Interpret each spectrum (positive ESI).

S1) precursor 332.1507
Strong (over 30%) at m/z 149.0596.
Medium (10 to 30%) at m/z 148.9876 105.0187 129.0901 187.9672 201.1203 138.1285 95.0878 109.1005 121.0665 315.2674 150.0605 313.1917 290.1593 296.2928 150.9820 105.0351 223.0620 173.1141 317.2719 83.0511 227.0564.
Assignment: Tentative composition C18H22NO5+. RT = 328 s

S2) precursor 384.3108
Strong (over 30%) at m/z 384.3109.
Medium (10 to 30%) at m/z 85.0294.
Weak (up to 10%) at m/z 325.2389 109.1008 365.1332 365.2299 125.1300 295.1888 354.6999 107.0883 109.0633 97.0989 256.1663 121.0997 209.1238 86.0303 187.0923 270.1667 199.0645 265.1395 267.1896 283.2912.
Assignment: Tentative composition C22H42NO4+. RT = 328 s

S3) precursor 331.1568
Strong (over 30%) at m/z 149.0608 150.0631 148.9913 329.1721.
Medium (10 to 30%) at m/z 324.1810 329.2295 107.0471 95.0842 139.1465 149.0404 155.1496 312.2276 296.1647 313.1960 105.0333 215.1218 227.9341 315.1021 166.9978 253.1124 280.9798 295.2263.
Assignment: Losses from the precursor: C6H6 to 253.1124. Low-mass fragments fit 139.1465 C10H19+. No confident formula. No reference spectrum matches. RT = 329 s

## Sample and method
Sample origin: Homo sapiens
Instrument: maXis
Material: skin swab, armpit
Method: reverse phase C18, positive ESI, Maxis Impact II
Time: Week 8
Clinical group: healthy
Project: Lululemon clothes study
